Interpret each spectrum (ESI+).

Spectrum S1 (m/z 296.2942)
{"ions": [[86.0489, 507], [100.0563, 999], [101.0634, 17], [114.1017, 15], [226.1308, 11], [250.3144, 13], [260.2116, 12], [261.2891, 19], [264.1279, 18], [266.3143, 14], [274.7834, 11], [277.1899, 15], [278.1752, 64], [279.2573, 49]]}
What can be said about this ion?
Ion formula probably C19H38NO+. A better scan would help confirm this. Some main peaks are unassigned, so the spectrum may be mixed. tR 11.6 min.

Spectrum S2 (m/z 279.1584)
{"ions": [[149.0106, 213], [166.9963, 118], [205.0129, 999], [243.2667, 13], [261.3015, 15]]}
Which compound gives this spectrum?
Ion formula probably C16H23O4+. Some main peaks are unassigned, so the spectrum may be mixed. tR 11.7 min.

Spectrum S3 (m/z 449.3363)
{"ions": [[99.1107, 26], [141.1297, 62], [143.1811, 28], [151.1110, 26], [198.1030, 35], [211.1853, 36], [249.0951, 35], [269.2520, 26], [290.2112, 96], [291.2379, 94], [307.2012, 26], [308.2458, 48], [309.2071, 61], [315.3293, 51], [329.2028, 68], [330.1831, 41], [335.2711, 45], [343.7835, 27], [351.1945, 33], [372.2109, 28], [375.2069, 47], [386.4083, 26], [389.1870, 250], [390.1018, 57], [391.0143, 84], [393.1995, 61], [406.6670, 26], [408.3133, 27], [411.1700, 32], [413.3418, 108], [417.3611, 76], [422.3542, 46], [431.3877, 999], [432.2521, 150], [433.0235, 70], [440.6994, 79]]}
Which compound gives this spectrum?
Ion formula probably C26H45N2O4+. A better scan would help confirm this. Some main peaks are unassigned, so the spectrum may be mixed. tR 11.0 min.

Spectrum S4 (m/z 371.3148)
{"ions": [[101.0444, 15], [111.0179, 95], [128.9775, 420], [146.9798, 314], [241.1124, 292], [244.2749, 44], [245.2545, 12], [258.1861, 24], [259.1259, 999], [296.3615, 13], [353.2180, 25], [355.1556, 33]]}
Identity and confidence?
Composition C22H43O4+; not identified further. A better scan would help confirm this. Some main peaks are unassigned, so the spectrum may be mixed. tR 11.8 min.

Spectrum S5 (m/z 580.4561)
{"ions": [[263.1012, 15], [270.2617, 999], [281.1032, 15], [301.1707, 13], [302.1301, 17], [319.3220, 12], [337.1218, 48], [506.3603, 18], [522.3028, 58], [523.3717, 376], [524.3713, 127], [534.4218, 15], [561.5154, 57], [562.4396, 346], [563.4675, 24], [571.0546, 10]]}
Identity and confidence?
Ion formula probably C34H62NO6+. A better scan would help confirm this. Some main peaks are unassigned, so the spectrum may be mixed. tR 11.7 min.

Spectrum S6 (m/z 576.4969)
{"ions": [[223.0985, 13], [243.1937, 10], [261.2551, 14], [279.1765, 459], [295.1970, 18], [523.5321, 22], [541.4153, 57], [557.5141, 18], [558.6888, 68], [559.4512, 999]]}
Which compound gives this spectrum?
Ion formula probably C36H66NO4+. A better scan would help confirm this. Some main peaks are unassigned, so the spectrum may be mixed. tR 11.9 min.

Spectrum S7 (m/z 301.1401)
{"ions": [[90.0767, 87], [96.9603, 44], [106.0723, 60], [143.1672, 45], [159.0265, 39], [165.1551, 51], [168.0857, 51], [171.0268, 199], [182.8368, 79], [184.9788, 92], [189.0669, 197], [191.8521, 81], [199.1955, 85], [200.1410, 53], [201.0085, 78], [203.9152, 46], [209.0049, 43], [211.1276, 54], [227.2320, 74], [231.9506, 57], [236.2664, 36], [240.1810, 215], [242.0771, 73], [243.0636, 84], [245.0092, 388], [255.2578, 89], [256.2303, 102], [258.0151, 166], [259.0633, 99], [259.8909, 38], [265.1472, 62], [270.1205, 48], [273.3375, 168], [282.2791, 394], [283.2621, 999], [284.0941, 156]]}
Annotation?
Ion formula probably C16H22NaO4+. tR 11.1 min.

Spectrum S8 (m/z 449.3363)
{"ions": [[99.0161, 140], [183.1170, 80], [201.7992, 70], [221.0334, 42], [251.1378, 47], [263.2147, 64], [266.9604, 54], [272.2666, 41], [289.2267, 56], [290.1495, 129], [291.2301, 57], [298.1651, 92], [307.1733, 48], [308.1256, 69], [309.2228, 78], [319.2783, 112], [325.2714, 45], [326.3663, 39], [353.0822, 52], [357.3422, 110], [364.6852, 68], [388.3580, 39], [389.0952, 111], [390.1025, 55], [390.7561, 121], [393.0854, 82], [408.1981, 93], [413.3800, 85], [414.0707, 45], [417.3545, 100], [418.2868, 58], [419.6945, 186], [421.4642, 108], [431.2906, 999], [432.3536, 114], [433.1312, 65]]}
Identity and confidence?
Ion formula probably C26H45N2O4+. A better scan would help confirm this. Some main peaks are unassigned, so the spectrum may be mixed. tR 11.7 min.

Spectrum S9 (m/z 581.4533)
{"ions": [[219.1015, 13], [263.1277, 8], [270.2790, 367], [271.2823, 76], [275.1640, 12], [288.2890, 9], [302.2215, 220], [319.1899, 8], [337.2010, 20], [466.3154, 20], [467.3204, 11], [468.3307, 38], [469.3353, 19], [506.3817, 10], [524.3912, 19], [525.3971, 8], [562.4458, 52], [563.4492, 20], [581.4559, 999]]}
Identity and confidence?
Composition C36H62NaO4+; not identified further. This ion alone may not settle the call. tR 11.9 min.

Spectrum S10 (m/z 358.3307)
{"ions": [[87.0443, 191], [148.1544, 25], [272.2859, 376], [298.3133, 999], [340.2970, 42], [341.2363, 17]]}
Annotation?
Ion formula probably C21H44NO3+. A better scan would help confirm this. tR 11.2 min.

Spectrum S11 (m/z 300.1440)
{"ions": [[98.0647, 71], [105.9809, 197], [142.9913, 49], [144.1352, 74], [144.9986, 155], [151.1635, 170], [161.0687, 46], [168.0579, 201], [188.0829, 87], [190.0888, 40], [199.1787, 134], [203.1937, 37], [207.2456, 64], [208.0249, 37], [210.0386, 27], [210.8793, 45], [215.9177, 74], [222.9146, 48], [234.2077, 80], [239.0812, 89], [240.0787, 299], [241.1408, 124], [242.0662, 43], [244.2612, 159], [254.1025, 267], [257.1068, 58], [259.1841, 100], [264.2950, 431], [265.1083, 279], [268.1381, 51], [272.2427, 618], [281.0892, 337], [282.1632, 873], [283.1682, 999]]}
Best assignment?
Losses from the precursor: H2O + NH3 to 265.1083, C2H6O to 254.1025. Formula: undetermined. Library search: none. tR 11.8 min.

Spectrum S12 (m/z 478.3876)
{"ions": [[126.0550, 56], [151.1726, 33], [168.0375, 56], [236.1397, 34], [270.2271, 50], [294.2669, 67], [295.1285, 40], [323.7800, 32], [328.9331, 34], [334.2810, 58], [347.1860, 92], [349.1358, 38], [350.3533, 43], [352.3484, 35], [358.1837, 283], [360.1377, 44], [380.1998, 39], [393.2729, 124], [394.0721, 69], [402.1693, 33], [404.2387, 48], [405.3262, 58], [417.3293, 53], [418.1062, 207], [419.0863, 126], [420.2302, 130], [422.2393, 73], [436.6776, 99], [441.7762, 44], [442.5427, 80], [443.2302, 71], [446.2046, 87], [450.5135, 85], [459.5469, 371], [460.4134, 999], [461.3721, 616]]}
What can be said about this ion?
Composition C29H52NO4+; not identified further. A better scan would help confirm this. Some main peaks are unassigned, so the spectrum may be mixed. tR 11.9 min.

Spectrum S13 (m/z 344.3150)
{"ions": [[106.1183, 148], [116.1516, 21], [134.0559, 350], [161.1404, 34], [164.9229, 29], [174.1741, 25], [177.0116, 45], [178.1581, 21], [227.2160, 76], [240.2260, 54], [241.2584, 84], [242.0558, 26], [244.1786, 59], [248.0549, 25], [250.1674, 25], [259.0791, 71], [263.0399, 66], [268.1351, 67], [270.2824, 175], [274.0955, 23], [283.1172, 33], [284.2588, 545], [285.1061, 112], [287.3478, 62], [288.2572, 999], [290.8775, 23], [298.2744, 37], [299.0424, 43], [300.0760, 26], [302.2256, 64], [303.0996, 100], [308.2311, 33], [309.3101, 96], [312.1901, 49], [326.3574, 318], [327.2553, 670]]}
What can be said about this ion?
Composition C20H42NO3+; not identified further. Some main peaks are unassigned, so the spectrum may be mixed. tR 11.1 min.

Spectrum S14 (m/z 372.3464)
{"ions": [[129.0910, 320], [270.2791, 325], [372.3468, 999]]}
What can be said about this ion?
Composition C22H46NO3+; not identified further. A better scan would help confirm this. Confidence 0.91. tR 11.3 min.
Assigned peaks: 372.3468 precursor; 270.2791 C17H36NO+; 129.0910 C7H13O2+

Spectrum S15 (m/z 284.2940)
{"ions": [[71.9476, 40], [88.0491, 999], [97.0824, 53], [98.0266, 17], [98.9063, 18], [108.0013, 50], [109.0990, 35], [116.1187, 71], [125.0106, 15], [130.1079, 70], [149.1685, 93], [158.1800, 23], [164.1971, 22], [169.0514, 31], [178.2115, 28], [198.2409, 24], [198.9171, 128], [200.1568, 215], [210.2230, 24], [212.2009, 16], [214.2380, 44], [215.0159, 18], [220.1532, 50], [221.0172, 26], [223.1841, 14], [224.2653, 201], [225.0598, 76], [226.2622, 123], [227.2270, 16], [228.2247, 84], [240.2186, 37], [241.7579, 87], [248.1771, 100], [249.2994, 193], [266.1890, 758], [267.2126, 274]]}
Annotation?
Ion formula probably C18H38NO+. Some main peaks are unassigned, so the spectrum may be mixed. tR 11.3 min.

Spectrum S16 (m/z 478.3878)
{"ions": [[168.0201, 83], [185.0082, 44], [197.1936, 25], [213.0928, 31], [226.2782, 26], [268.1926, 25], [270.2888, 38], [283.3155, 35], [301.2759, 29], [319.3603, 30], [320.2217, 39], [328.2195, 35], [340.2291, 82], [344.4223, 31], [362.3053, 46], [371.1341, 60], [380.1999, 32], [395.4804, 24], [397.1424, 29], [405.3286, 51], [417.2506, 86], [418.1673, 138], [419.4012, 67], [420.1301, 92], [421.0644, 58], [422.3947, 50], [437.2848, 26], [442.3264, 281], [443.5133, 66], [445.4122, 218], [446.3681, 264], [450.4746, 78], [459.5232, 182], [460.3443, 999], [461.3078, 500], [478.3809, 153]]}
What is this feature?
Ion formula probably C29H52NO4+. A better scan would help confirm this. Some main peaks are unassigned, so the spectrum may be mixed. tR 11.3 min.

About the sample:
Species: Homo sapiens
Study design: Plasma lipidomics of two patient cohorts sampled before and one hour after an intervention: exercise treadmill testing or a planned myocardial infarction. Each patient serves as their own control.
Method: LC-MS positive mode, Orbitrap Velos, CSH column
Extract: modified Folch chloroform/methanol
Material: plasma
Dataset: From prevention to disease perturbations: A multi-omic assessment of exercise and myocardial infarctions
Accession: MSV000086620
